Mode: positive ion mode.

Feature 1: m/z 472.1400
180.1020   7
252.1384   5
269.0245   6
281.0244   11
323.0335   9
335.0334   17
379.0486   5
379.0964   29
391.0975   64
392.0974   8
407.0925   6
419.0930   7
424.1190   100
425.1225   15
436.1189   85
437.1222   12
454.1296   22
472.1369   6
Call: Losses from the precursor: H2O to 454.1296, 2 H2O to 436.1189. Retention time: 248 s.

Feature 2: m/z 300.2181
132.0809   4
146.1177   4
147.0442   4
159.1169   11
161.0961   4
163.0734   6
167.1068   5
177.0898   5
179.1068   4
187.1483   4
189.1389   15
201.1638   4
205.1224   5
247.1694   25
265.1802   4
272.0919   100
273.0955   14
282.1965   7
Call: Ion formula probably C16H30NO4+. Some main peaks are unassigned, so the spectrum may be mixed. Retention time: 248 s.

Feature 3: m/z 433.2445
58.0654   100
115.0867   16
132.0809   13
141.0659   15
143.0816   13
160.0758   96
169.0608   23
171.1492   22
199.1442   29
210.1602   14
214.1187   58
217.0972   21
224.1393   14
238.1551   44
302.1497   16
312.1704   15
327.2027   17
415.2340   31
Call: [M+H]+ of C22H32N4O5; a weak lead is CC(C)CC1NC(=O)C(C)N(C)C(=O)CNC(=O)C(C(O)c2ccccc2)N(C)C1=O or something close to it. Class: Carboxylic acids and derivatives. Retention time: 249 s.
Annotated peaks: 415.2340 C22H31N4O4+ (H2O lost); 327.2027 C15H27N4O4+; 312.1704 C18H22N3O2+; 302.1497 C16H20N3O3+; 238.1551 C12H20N3O2+; 224.1393 C11H18N3O2+; 217.0972 C12H13N2O2+; 214.1187 C9H16N3O3+; 210.1602 C11H20N3O+; 199.1442 C10H19N2O2+; 171.1492 C9H19N2O+; 169.0608 C7H9N2O3+; 160.0758 C10H10NO+; 143.0816 C6H11N2O2+; 141.0659 C6H9N2O2+; 132.0809 C9H10N+; 115.0867 C5H11N2O+; 58.0654 C3H8N+
Ranked candidates for C22H32N4O5 [M+H]+: CC(C)CC1NC(=O)C(C)N(C)C(=O)CNC(=O)C(C(O)c2ccccc2)N(C)C1=O, p=66%; other, p=34%

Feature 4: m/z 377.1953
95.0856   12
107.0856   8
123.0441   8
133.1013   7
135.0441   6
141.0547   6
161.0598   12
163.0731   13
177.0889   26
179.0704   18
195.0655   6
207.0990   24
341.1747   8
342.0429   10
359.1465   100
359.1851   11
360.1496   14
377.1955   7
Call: Ion formula probably C21H29O6+. Some main peaks are unassigned, so the spectrum may be mixed. Retention time: 248 s.

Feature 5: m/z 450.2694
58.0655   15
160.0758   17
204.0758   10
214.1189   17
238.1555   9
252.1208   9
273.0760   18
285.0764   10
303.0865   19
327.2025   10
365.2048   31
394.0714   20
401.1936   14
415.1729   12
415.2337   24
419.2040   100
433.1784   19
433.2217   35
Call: Ion formula probably C22H36N5O5+. This scan alone may not settle the call. Some main peaks are unassigned, so the spectrum may be mixed. Retention time: 248 s.

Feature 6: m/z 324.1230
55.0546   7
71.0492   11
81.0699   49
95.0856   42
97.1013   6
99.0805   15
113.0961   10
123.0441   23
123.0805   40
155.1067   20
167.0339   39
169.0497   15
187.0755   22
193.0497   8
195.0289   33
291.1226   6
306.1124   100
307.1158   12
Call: The ion is C19H18NO4+. This scan alone may not settle the call. Retention time: 248 s.
Annotated peaks: 306.1124 C19H16NO3+ (H2O lost); 193.0497 C10H9O4+; 187.0755 C12H11O2+; 169.0497 C8H9O4+; 167.0339 C8H7O4+; 123.0805 C8H11O+; 123.0441 C7H7O2+; 99.0805 C6H11O+; 95.0856 C7H11+; 81.0699 C6H9+; 71.0492 C4H7O+; 55.0546 C4H7+

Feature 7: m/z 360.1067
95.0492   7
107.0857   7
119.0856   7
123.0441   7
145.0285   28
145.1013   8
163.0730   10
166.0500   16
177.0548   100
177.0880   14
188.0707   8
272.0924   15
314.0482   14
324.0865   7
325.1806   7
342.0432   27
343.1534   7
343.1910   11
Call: Ion formula probably C18H18NO7+. This scan alone may not settle the call. Retention time: 248 s.
Annotated peaks: 324.0865 C18H14NO5+ (2 H2O lost); 272.0924 C15H14NO4+ (C3H4O3 lost); 188.0707 C11H10NO2+; 177.0548 C10H9O3+; 166.0500 C8H8NO3+; 145.1013 C11H13+; 145.0285 C9H5O2+; 123.0441 C7H7O2+; 119.0856 C9H11+; 107.0857 C8H11+; 95.0492 C6H7O+

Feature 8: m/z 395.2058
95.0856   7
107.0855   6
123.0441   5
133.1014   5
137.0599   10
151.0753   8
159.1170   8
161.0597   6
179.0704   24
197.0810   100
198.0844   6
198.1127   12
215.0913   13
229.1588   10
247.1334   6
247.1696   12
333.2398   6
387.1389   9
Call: Likely formula C21H30O7 ([M+H]+, ion C21H31O7+). This scan alone may not settle the call. Retention time: 247 s.
Annotated peaks: 247.1696 C16H23O2+; 247.1334 C15H19O3+; 229.1588 C16H21O+; 215.0913 C10H15O5+; 197.0810 C10H13O4+; 179.0704 C10H11O3+; 161.0597 C10H9O2+; 159.1170 C12H15+; 151.0753 C9H11O2+; 137.0599 C8H9O2+; 133.1014 C10H13+; 123.0441 C7H7O2+; 107.0855 C8H11+; 95.0856 C7H11+
Ranked candidates for C21H30O7 [M+H]+: Emerone C, Cc1oc(=O)c2c(c1C)OC1(C)C(C2)C(C)C(C)(O)OC1C(O)C(=O)C(C)C, p=28%; other, p=72%

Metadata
Mass spectrometer: Q Exactive
Preparation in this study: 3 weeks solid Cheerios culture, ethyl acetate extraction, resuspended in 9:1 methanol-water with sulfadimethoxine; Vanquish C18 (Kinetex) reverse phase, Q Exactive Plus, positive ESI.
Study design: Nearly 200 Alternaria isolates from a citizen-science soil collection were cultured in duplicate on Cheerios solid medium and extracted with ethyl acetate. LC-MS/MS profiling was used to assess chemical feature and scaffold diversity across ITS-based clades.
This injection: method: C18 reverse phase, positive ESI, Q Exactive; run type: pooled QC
Project: Chemical and Genetic Fungal Diversity
Repository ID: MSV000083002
